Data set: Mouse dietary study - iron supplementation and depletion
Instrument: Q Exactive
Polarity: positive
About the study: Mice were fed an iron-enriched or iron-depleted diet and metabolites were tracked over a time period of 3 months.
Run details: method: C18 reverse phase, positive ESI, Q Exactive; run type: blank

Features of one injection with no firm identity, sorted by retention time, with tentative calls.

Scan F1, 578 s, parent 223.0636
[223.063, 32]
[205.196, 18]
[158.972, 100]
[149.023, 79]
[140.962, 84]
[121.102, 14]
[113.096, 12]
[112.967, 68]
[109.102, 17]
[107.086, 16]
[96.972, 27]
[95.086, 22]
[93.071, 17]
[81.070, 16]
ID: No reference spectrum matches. No confident formula. Low-mass fragments fit 113.096 C7H13O+, 107.086 C8H11+, 95.086 C7H11+, 93.071 C7H9+, 81.070 C6H9+.

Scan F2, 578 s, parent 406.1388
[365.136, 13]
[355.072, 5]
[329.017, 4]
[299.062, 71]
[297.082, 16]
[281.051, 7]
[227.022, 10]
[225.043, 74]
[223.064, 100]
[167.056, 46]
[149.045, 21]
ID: Reads as siloxane background ion.

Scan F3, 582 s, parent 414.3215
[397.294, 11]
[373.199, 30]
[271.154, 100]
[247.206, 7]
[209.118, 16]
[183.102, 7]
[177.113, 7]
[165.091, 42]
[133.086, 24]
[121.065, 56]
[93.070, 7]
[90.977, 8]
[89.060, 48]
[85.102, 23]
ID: C23H44NO5+; most likely C23H40O5 as [M+NH4]+. No structure assigned.
Structure candidates for C23H40O5 [M+NH4]+, most likely first: CCCCCCC(C)(C)c1ccc(OCCOCCOCCOCCO)cc1: 0.30; something else: 0.70
Fragment ions: m/z 85.102 C6H13+; m/z 93.070 C7H9+; m/z 121.065 C8H9O+; m/z 165.091 C10H13O2+; m/z 183.102 C10H15O3+; m/z 209.118 C12H17O3+; m/z 271.154 C14H23O5+ (C9H21N lost)

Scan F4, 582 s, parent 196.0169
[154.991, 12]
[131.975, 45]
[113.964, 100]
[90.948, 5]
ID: Reads as inorganic or metal-containing ion.

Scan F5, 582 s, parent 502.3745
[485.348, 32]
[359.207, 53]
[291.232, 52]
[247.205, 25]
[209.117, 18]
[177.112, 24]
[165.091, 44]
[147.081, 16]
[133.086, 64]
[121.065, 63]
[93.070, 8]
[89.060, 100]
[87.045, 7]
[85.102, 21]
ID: Tentatively CCCCCCCCCc1ccc(OCCOCCOCCOCCOCCOCCO)cc1 or a related isomer (C27H48O7, [M+NH4]+). Likely class: Benzene and substituted derivatives.
Structure candidates for C27H48O7 [M+NH4]+, most likely first: CCCCCCC(C)(C)c1ccc(OCCOCCOCCOCCOCCOCCO)cc1: 0.21; CCCCCCCCCc1ccc(OCCOCCOCCOCCOCCOCCO)cc1: 0.14; something else: 0.65
Fragment ions: m/z 85.102 C6H13+; m/z 87.045 C4H7O2+; m/z 93.070 C7H9+; m/z 121.065 C8H9O+; m/z 147.081 C10H11O+; m/z 165.091 C10H13O2+; m/z 209.117 C12H17O3+; m/z 359.207 C18H31O7+ (C9H21N lost); m/z 485.348 C27H49O7+ (NH3 lost)

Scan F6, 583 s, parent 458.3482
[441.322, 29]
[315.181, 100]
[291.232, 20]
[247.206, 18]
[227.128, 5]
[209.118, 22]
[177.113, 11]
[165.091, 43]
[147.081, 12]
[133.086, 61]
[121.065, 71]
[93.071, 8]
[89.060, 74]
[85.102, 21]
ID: Tentatively CCCCCCCCCc1ccc(OCCOCCOCCOCCOCCO)cc1 or a related isomer (C25H44O6, [M+NH4]+). Likely class: Benzene and substituted derivatives.
Structure candidates for C25H44O6 [M+NH4]+, most likely first: CCCCCCC(C)(C)c1ccc(OCCOCCOCCOCCOCCO)cc1: 0.28; CCCCCCCCCc1ccc(OCCOCCOCCOCCOCCO)cc1: 0.14; something else: 0.58
Fragment ions: m/z 85.102 C6H13+; m/z 93.071 C7H9+; m/z 121.065 C8H9O+; m/z 147.081 C10H11O+; m/z 165.091 C10H13O2+; m/z 209.118 C12H17O3+; m/z 227.128 C12H19O4+; m/z 247.206 C17H27O+; m/z 315.181 C16H27O6+ (C9H21N lost); m/z 441.322 C25H45O6+ (NH3 lost)

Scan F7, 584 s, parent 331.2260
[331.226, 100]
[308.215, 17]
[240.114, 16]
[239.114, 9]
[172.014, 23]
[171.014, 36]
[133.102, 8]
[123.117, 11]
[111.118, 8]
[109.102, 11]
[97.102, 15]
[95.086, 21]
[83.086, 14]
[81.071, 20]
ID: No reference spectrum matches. No confident formula. Low-mass fragments fit 133.102 C10H13+, 123.117 C9H15+, 111.118 C8H15+, 109.102 C8H13+, 97.102 C7H13+, 95.086 C7H11+, 83.086 C6H11+, 81.071 C6H9+.

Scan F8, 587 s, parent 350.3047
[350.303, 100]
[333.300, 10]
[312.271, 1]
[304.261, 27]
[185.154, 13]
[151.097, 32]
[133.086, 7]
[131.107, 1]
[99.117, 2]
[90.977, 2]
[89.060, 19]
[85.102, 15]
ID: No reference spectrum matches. No confident formula. Low-mass fragments fit 133.086 C6H13O3+, 99.117 C7H15+, 89.060 C4H9O2+, 85.102 C6H13+.

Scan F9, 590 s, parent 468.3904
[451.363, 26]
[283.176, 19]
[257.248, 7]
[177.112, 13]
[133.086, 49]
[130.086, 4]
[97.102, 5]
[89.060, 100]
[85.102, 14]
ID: C24H54NO7+; most likely C24H50O7 as [M+NH4]+. No structure assigned. Likely class: Organooxygen compounds.
Structure candidates for C24H50O7 [M+NH4]+, most likely first: Hexaethylene glycol monododecyl ether, CCCCCCCCCCCCOCCOCCOCCOCCOCCOCCO: 0.38; CCCCCCCCCCC(C)OCCOCCOCCOCCOCCOCCO (in silico): 0.05; something else: 0.57
Fragment ions: m/z 85.102 C6H13+; m/z 97.102 C7H13+; m/z 257.248 C16H33O2+; m/z 283.176 C12H27O7+ (C12H27N lost); m/z 451.363 C24H51O7+ (NH3 lost)

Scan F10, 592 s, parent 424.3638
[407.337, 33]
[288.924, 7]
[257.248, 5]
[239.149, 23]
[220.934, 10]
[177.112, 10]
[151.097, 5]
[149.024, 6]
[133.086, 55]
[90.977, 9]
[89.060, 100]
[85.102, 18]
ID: Likely Laureth-5, CCCCCCCCCCCCOCCOCCOCCOCCOCCO or a close isomer (C22H46O6, [M+NH4]+). Likely class: Organooxygen compounds.
Structure candidates for C22H46O6 [M+NH4]+, most likely first: Laureth-5, CCCCCCCCCCCCOCCOCCOCCOCCOCCO: 0.81; something else: 0.19
Fragment ions: m/z 85.102 C6H13+; m/z 151.097 C6H15O4+; m/z 239.149 C10H23O6+ (C12H27N lost); m/z 407.337 C22H47O6+ (NH3 lost)

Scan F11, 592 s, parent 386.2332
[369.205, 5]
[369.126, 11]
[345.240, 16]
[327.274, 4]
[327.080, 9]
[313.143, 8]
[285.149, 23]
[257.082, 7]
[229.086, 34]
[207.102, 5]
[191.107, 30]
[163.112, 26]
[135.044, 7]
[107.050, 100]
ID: C23H32NO4+; most likely C23H28O4 as [M+NH4]+. No structure assigned. Likely class: Benzene and substituted derivatives.
Structure candidates for C23H28O4 [M+NH4]+, most likely first: CC(C)(C)c1cc(C=O)cc(Cc2cc(C=O)cc(C(C)(C)C)c2O)c1O: 0.12; CC(C)(C)c1cc(Cc2ccc(OC=O)c(C(C)(C)C)c2)ccc1OC=O (in silico): 0.03; something else: 0.85
Fragment ions: m/z 107.050 C7H7O+; m/z 135.044 C8H7O2+; m/z 163.112 C11H15O+; m/z 191.107 C12H15O2+ (C11H17NO2 lost); m/z 207.102 C12H15O3+ (C11H17NO lost); m/z 229.086 C14H13O3+ (C9H19NO lost); m/z 257.082 C15H13O4+ (C8H19N lost); m/z 285.149 C18H21O3+ (C5H11NO lost)

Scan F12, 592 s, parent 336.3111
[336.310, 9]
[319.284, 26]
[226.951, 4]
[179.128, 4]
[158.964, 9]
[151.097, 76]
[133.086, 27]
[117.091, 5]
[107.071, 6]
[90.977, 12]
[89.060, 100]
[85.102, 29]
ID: Likely Triethylene Glycol Monododecyl Ether, CCCCCCCCCCCCOCCOCCOCCO or a close isomer (C18H38O4, [M+NH4]+). Likely class: Organooxygen compounds.
Structure candidates for C18H38O4 [M+NH4]+, most likely first: Triethylene Glycol Monododecyl Ether, CCCCCCCCCCCCOCCOCCOCCO: 0.72; 2-[2-[2-(10-methylundecoxy)ethoxy]ethoxy]ethanol, CC(C)CCCCCCCCCOCCOCCOCCO: 0.06; 2-[2-[2-(3-methylundecoxy)ethoxy]ethoxy]ethanol, CCCCCCCCC(C)CCOCCOCCOCCO: 0.05; 2-[2-[2-(9-methylundecoxy)ethoxy]ethoxy]ethanol, CCC(C)CCCCCCCCOCCOCCOCCO: 0.04; 2-[2-[2-(5-methylundecoxy)ethoxy]ethoxy]ethanol, CCCCCCC(C)CCCCOCCOCCOCCO: 0.03; something else: 0.10
Fragment ions: m/z 85.102 C6H13+; m/z 107.071 C4H11O3+; m/z 117.091 C6H13O2+; m/z 151.097 C6H15O4+ (C12H27N lost); m/z 179.128 C8H19O4+ (C10H23N lost); m/z 319.284 C18H39O4+ (NH3 lost); m/z 336.310 C18H42NO4+ (precursor)

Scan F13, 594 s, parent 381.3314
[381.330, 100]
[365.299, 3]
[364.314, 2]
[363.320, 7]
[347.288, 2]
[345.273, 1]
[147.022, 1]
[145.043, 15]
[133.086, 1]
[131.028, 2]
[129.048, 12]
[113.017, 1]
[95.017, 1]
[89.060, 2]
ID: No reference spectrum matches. No confident formula. Low-mass fragments fit 133.086 C6H13O3+, 89.060 C4H9O2+.

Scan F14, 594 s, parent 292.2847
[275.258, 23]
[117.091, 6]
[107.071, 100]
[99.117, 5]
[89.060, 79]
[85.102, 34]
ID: Tentatively 2-(2-dodecoxyethoxy)ethanol, CCCCCCCCCCCCOCCOCCO or a related isomer (C16H34O3, [M+NH4]+). Likely class: Organooxygen compounds.
Structure candidates for C16H34O3 [M+NH4]+, most likely first: 2-(2-dodecoxyethoxy)ethanol, CCCCCCCCCCCCOCCOCCO: 0.54; 2-[2-(10-methylundecoxy)ethoxy]ethanol, CC(C)CCCCCCCCCOCCOCCO: 0.04; 2-[2-(9-methylundecoxy)ethoxy]ethanol, CCC(C)CCCCCCCCOCCOCCO: 0.03; something else: 0.39
Fragment ions: m/z 85.102 C6H13+; m/z 99.117 C7H15+ (C9H23NO3 lost); m/z 107.071 C4H11O3+ (C12H27N lost); m/z 117.091 C6H13O2+ (C10H25NO lost)

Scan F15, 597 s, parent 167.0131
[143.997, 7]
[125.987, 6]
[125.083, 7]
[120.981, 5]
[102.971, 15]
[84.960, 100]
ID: Reads as inorganic or metal-containing ion.

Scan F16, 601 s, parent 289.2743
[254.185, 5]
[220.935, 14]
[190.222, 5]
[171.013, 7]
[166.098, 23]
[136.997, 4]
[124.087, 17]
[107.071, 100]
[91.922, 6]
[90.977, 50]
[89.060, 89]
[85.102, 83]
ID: C17H37O3+; most likely C17H36O3 as [M+H]+. No structure assigned. This scan alone may not settle the call.
Fragment ions: m/z 85.102 C6H13+; m/z 107.071 C4H11O3+ (C13H26 lost)

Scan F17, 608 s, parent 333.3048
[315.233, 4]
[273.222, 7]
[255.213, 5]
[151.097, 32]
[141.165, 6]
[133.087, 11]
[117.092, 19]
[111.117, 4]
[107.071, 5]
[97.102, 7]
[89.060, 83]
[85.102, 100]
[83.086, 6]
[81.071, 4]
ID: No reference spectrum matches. No confident formula. Low-mass fragments fit 141.165 C10H21+, 133.087 C6H13O3+, 117.092 C6H13O2+, 97.102 C7H13+, 89.060 C4H9O2+, 85.102 C6H13+, 83.086 C6H11+.

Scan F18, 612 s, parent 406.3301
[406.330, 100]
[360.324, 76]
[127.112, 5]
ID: Ion formula probably C23H45NNaO3+. Another ion of the same compound would help confirm this.
Fragment ions: m/z 127.112 C8H15O+; m/z 360.324 C22H43NNaO+ (CH2O2 lost); m/z 406.330 C23H45NNaO3+ (precursor)

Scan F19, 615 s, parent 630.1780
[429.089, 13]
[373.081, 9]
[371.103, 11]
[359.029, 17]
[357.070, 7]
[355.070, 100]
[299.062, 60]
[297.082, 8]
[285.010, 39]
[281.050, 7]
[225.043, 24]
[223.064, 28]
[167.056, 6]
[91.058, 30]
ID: Reads as siloxane background ion.

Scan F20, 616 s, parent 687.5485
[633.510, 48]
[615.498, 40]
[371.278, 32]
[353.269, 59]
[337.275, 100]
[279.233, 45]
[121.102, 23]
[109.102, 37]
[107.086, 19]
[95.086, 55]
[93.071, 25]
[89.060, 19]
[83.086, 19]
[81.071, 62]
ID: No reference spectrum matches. No confident formula. Low-mass fragments fit 121.102 C9H13+, 109.102 C8H13+, 107.086 C8H11+, 95.086 C7H11+, 93.071 C7H9+, 89.060 C4H9O2+, 83.086 C6H11+, 81.071 C6H9+.

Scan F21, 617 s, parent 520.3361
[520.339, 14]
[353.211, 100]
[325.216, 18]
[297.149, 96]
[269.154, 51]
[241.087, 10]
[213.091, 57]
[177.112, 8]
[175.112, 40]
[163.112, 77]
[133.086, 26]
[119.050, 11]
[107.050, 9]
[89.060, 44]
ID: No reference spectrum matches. No confident formula. Low-mass fragments fit 133.086 C6H13O3+, 107.050 C7H7O+, 89.060 C4H9O2+.

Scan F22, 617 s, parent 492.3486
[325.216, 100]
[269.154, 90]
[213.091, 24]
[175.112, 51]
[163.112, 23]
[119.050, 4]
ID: C32H46NO3+; most likely C32H42O3 as [M+NH4]+. No structure assigned.
Structure candidates for C32H42O3 [M+NH4]+, most likely first: 1-[1,1-bis(4-butoxyphenyl)ethyl]-4-butoxybenzene, CCCCOc1ccc(C(C)(c2ccc(OCCCC)cc2)c2ccc(OCCCC)cc2)cc1: 0.07; CC(C)(C)c1ccc(O)c(Cc2cc(C(C)(C)C)cc(Cc3cc(C(C)(C)C)ccc3O)c2O)c1: 0.05; something else: 0.88
Fragment ions: m/z 119.050 C8H7O+; m/z 163.112 C11H15O+; m/z 175.112 C12H15O+; m/z 213.091 C14H13O2+; m/z 269.154 C18H21O2+; m/z 325.216 C22H29O2+ (C10H17NO lost)

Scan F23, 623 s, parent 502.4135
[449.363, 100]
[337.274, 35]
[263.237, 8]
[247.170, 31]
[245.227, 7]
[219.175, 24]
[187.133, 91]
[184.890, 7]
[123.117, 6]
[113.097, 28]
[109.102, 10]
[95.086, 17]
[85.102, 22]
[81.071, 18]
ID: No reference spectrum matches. No confident formula. Low-mass fragments fit 123.117 C9H15+, 113.097 C7H13O+, 109.102 C8H13+, 95.086 C7H11+, 85.102 C6H13+, 81.071 C6H9+.

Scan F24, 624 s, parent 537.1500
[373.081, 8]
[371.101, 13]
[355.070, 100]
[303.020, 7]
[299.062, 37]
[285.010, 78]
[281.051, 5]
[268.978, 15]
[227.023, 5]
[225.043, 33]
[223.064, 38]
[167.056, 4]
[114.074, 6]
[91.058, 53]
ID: Reads as siloxane background ion.

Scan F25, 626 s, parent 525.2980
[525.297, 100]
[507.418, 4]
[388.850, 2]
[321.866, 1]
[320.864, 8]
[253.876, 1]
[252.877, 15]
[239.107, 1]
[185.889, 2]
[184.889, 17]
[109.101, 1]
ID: Composition C33H42NaO4+; not identified further. Another ion of the same compound would help confirm this.

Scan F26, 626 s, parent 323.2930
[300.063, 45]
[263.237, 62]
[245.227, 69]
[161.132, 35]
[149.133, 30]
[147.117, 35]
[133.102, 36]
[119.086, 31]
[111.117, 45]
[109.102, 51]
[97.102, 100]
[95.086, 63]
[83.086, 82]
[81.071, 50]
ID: A weak lead: FA 18:2 ester of propanol, C21H38O2, [M+H]+.
Fragment ions: m/z 81.071 C6H9+; m/z 83.086 C6H11+; m/z 95.086 C7H11+; m/z 97.102 C7H13+; m/z 109.102 C8H13+; m/z 111.117 C8H15+; m/z 119.086 C9H11+; m/z 133.102 C10H13+ (C11H26O2 lost); m/z 147.117 C11H15+ (C10H24O2 lost); m/z 149.133 C11H17+ (C10H22O2 lost); m/z 161.132 C12H17+ (C9H22O2 lost); m/z 245.227 C18H29+ (C3H10O2 lost); m/z 263.237 C18H31O+ (C3H8O lost)

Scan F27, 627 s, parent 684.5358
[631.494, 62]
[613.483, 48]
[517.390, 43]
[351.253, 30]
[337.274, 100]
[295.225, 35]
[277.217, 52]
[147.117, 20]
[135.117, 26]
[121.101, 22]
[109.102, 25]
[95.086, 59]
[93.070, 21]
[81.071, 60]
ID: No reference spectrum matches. No confident formula. Low-mass fragments fit 147.117 C11H15+, 135.117 C10H15+, 121.101 C9H13+, 109.102 C8H13+, 95.086 C7H11+, 93.070 C7H9+, 81.071 C6H9+.

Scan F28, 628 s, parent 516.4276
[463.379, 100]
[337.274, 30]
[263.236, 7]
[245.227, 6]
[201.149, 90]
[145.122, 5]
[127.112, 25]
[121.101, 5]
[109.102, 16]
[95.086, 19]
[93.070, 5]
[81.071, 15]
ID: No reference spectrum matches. Candidate ion formulas, none certain: C29H58NO6+ (86% of fragment height). Low-mass fragments fit 127.112 C8H15O+, 121.101 C9H13+, 109.102 C8H13+, 95.086 C7H11+, 93.070 C7H9+, 81.071 C6H9+.

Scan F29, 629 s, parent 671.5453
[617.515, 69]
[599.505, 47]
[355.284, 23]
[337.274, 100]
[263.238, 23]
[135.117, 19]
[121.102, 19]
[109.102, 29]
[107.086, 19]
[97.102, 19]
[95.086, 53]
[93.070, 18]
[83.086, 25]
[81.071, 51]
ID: Ion formula probably C39H75O8+.
Fragment ions: m/z 81.071 C6H9+; m/z 83.086 C6H11+; m/z 93.070 C7H9+; m/z 95.086 C7H11+; m/z 97.102 C7H13+; m/z 107.086 C8H11+; m/z 109.102 C8H13+; m/z 121.102 C9H13+; m/z 135.117 C10H15+; m/z 263.238 C18H31O+; m/z 337.274 C21H37O3+; m/z 599.505 C39H67O4+ (H8O4 lost); m/z 617.515 C39H69O5+ (3 H2O lost)
